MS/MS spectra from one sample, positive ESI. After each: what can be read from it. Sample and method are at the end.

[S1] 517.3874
66.0657: I = 0.04
83.9377: I = 0.05
97.0676: I = 0.04
110.9247: I = 0.04
121.0655: I = 0.04
136.0135: I = 0.04
194.7919: I = 0.04
233.0757: I = 0.04
233.1136: I = 1.00 C12H18NaO3+
234.1185: I = 0.18
235.1320: I = 0.06 C14H19O3+
249.1392: I = 0.04
261.1845: I = 0.04 C17H25O2+
263.1422: I = 0.04
265.2236: I = 0.04
308.0797: I = 0.04
368.6827: I = 0.04
403.2765: I = 0.04
515.3429: I = 0.09
515.3735: I = 0.05
515.3875: I = 0.05
517.3914: I = 0.36 C30H54NaO5+ precursor
-> Likely formula C30H54O5 ([M+Na]+, ion C30H54NaO5+). This scan alone may not settle the call. (p = 0.82). Retention 8.3 min.

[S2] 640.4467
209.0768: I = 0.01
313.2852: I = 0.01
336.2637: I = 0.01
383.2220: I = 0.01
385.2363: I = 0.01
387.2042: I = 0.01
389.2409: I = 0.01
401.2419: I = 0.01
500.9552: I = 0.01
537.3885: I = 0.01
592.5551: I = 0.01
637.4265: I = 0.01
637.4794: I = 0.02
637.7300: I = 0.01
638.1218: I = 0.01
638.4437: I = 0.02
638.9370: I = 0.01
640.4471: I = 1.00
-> Ion formula probably C37H64NNaO4P+. This scan alone may not settle the call. Retention 8.3 min.

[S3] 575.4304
52.0621: I = 0.08
123.0825: I = 0.07
185.1963: I = 0.07
216.9270: I = 0.07
234.1434: I = 0.07
240.9553: I = 0.11
253.1865: I = 0.07
259.1699: I = 0.06 C17H23O2+
274.1646: I = 0.07
298.2784: I = 0.07
315.6790: I = 0.07
317.1686: I = 0.18
318.1752: I = 0.09
319.1890: I = 0.97 C19H27O4+
320.1924: I = 0.31
384.3318: I = 0.09
512.7375: I = 0.06
516.4017: I = 0.09
572.4310: I = 0.07
572.4614: I = 0.07
573.4108: I = 0.24
575.4283: I = 1.00 C35H59O6+ precursor
-> Ion formula probably C35H59O6+. This scan alone may not settle the call. (p = 0.82). Retention 8.3 min.

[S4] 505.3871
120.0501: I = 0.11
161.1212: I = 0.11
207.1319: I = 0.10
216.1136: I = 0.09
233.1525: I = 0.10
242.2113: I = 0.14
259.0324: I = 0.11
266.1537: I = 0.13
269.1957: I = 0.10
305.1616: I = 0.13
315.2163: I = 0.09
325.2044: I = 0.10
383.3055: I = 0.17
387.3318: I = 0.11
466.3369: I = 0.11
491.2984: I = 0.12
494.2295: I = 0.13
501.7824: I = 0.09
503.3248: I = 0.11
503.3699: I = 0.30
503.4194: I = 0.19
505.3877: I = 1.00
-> Ion formula probably C31H53O5+. This scan alone may not settle the call. Retention 8.3 min.

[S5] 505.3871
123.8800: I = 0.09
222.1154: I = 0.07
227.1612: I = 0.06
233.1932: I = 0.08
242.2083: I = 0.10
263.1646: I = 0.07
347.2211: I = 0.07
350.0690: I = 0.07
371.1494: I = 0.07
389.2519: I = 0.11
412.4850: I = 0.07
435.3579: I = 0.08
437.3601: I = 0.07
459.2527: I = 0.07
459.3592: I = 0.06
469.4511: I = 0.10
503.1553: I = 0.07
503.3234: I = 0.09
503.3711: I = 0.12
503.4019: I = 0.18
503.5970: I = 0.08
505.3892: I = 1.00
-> Ion formula probably C31H53O5+. This scan alone may not settle the call. Retention 8.4 min.

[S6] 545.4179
53.0178: I = 0.08
95.0619: I = 0.10
161.1237: I = 0.09
163.1443: I = 0.08
165.2056: I = 0.10
174.9110: I = 0.11
217.0794: I = 0.09
223.1984: I = 0.09
261.1461: I = 1.00 C14H22NaO3+
262.1495: I = 0.28
289.1712: I = 0.10
289.2081: I = 0.10
291.1633: I = 0.10
291.2040: I = 0.13
308.2366: I = 0.08
316.1880: I = 0.10
389.3066: I = 0.08 C25H41O3+
430.2900: I = 0.09
435.3413: I = 0.10
471.3412: I = 0.09 C28H48NaO4+
543.4130: I = 0.17
545.4163: I = 0.66 C32H58NaO5+ precursor
-> Ion formula probably C32H58NaO5+. This scan alone may not settle the call. (p = 0.78). Retention 8.4 min.

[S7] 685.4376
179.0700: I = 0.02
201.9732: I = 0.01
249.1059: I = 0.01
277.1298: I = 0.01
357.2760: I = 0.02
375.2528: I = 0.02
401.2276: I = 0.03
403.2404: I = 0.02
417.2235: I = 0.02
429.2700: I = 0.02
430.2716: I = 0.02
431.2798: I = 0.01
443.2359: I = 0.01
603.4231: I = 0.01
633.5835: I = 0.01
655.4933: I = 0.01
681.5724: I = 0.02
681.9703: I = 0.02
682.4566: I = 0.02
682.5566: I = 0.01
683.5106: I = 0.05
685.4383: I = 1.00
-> Ion formula probably C42H63NaO4P+. This ion alone may not settle the call. Retention 8.6 min.

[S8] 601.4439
109.0728: I = 0.06
133.1072: I = 0.06
158.9655: I = 0.10
195.0031: I = 0.06
219.0589: I = 0.15
219.0972: I = 0.10
244.8871: I = 0.07
263.1521: I = 0.06
283.2109: I = 0.06
289.8555: I = 0.07
305.1753: I = 0.08 C18H25O4+
315.1607: I = 0.16 C19H23O4+
317.1746: I = 1.00 C19H25O4+
318.1759: I = 0.30
319.1854: I = 0.12
345.2086: I = 0.09
347.2148: I = 0.07
415.2908: I = 0.06
497.3386: I = 0.07
501.3245: I = 0.06
599.4254: I = 0.16
601.4492: I = 0.25 C37H61O6+ precursor
-> Ion formula probably C37H61O6+. This scan alone may not settle the call. (p = 0.82). Retention 8.6 min.

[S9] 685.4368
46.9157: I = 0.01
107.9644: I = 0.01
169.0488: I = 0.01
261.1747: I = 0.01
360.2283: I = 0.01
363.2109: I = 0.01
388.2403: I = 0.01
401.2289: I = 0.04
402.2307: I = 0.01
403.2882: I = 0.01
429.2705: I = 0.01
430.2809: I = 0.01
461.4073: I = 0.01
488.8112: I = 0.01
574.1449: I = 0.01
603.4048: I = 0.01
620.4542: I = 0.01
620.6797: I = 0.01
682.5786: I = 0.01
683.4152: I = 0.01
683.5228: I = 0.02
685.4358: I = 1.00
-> Ion formula probably C42H63NaO4P+. This ion alone may not settle the call. Retention 8.6 min.

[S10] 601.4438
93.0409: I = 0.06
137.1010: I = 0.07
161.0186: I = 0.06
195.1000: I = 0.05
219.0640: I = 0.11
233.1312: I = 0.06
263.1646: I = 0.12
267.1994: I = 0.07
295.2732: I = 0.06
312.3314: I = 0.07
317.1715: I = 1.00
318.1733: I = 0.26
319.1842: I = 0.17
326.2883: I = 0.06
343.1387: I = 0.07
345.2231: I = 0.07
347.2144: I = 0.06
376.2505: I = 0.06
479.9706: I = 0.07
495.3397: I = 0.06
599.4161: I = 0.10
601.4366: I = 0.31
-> Ion formula probably C37H61O6+. This scan alone may not settle the call. Much of the strong signal is not assigned to this ion. Retention 8.6 min.

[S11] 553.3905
103.9931: I = 0.05
142.9385: I = 0.07
263.1962: I = 0.07
296.3131: I = 0.07
309.1382: I = 0.06
312.1703: I = 0.05
312.2227: I = 0.05
312.2894: I = 0.06
313.1808: I = 1.00 C15H30NaO3S+
314.1841: I = 0.27
315.1797: I = 0.11
315.2200: I = 0.05
317.1719: I = 0.05
319.3004: I = 0.06 C22H39O+
471.3405: I = 0.06
487.3530: I = 0.06
550.4189: I = 0.12
550.6361: I = 0.12
551.3929: I = 0.06
551.4380: I = 0.10
551.6313: I = 0.11
553.3859: I = 0.86 C30H58NaO5S+ precursor
-> Ion formula probably C30H58NaO5S+. This scan alone may not settle the call. (p = 0.67). Retention 8.7 min.
Chance of each structure for C30H58O5S [M+Na]+: 24% Didodecyl 3,3'-sulphinylbispropionate, CCCCCCCCCCCCOC(=O)CC[S+]([O-])CCC(=O)OCCCCCCCCCCCC; 76% not listed

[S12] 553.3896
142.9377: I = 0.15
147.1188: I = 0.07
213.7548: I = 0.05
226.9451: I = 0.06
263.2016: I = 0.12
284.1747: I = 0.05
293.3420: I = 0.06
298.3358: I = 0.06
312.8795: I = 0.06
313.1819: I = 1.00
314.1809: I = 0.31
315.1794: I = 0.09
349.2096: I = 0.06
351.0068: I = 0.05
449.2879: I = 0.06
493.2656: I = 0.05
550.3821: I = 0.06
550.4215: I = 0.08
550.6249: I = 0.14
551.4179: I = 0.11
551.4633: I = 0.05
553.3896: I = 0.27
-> Ion formula probably C33H54NaO5+. This scan alone may not settle the call. Retention 8.7 min.

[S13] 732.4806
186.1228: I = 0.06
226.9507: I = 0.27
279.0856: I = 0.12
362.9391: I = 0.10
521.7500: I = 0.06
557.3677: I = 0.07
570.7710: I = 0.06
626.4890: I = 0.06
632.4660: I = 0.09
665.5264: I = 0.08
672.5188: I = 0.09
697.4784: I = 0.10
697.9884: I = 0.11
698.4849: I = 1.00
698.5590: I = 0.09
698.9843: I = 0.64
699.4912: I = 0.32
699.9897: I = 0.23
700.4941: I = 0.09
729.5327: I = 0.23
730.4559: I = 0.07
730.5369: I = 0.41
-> Ion formula probably C38H71NO10P+. Retention 8.8 min.

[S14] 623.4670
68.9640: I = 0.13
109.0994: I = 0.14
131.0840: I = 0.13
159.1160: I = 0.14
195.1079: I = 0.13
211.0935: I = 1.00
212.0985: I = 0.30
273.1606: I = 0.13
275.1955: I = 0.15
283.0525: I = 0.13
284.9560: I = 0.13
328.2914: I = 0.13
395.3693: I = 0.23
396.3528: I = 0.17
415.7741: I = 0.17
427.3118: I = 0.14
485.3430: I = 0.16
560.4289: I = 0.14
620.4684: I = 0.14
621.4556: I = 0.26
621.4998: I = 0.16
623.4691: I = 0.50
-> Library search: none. No confident formula. Low-mass fragments fit 159.1160 C12H15+. Retention 8.9 min.

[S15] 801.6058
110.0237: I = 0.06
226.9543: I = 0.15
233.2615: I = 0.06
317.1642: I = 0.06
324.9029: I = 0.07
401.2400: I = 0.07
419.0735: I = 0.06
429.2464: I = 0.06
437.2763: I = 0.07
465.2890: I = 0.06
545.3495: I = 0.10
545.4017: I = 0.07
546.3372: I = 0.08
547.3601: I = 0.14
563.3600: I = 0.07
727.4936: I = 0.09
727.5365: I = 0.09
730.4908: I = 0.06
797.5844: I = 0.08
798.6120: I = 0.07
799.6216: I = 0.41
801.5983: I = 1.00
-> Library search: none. No confident formula. Low-mass fragments fit 110.0237 C5H4NO2+. Retention 9.1 min.

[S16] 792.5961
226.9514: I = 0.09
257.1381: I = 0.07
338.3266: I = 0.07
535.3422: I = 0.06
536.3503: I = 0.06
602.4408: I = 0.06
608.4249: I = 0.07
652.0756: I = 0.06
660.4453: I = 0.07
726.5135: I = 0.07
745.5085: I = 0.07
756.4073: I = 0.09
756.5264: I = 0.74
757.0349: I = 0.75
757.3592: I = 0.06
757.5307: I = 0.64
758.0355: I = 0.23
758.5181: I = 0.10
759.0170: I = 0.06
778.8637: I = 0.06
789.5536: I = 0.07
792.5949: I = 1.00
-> Ion formula probably C44H83NNaO9+. This ion alone may not settle the call. Much of the strong signal is not assigned to this ion. Retention 9.4 min.

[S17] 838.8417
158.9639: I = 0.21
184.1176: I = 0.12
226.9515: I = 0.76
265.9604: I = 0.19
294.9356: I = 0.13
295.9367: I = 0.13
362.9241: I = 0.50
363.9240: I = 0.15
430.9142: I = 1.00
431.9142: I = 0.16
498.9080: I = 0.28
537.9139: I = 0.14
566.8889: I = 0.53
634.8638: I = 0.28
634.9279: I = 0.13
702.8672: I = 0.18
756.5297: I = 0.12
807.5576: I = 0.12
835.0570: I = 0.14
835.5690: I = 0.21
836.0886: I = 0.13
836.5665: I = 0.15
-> Reads as salt cluster ion (C12H8O20F6Na11+). This scan alone may not settle the call. (p = 0.88). Retention 9.5 min.

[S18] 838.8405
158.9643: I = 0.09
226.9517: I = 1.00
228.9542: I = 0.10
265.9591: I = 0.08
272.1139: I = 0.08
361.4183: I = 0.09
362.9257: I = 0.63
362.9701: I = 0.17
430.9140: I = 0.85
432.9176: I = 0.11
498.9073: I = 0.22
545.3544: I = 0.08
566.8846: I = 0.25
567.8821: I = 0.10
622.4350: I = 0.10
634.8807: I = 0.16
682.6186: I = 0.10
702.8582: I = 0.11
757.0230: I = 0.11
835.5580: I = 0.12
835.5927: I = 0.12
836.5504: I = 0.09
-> Reads as salt cluster ion (C12H8O20F6Na11+). This scan alone may not settle the call. (p = 0.91). Retention 9.5 min.

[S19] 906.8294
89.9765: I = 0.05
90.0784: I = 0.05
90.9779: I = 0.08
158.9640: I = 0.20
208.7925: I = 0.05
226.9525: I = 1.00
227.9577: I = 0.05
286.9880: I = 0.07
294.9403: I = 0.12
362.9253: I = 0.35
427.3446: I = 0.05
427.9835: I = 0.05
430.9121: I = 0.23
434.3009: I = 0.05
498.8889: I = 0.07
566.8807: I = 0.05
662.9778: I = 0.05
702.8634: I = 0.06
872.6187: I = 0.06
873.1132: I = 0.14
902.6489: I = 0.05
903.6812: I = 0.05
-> Reads as salt cluster ion (C13H13O26Na14+). This scan alone may not settle the call. (p = 0.88). Retention 9.6 min.

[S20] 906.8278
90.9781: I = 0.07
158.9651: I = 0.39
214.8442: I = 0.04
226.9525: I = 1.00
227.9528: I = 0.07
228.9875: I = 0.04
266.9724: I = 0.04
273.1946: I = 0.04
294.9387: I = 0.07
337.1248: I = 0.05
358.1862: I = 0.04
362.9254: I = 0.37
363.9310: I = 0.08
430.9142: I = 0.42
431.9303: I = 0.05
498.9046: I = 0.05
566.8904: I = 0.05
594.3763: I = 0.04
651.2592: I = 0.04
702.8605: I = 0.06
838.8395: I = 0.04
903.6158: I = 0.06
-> Reads as salt cluster ion (C13H13O26Na14+). (p = 0.90). Retention 9.6 min.

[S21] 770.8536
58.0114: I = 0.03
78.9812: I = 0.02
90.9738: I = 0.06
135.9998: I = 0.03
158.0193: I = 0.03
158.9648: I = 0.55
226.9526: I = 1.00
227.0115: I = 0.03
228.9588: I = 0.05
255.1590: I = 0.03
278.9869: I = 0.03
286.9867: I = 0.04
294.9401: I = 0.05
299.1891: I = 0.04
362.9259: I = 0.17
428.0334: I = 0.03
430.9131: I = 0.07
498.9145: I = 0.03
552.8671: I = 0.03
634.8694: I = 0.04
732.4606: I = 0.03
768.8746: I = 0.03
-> Reads as salt cluster ion (C11H7O18F6Na10+). (p = 0.90). Retention 9.6 min.

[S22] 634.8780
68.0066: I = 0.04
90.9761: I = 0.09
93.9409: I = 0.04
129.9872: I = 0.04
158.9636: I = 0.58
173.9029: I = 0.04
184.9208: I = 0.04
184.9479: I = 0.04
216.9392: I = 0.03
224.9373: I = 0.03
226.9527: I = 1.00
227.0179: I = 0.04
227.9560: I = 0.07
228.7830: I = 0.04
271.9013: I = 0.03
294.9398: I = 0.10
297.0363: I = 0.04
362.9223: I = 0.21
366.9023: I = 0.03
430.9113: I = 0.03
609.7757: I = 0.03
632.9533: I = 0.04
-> Reads as inorganic or metal-containing ion. (p = 0.80). Retention 9.6 min.

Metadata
Source given for the study: Homo sapiens
MS platform: maXis
Study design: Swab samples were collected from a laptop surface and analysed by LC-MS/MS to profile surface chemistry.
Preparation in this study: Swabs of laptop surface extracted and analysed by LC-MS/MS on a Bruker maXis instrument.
Sample: material: laptop surface swab; setting: laptop surface
Title: laptop v3
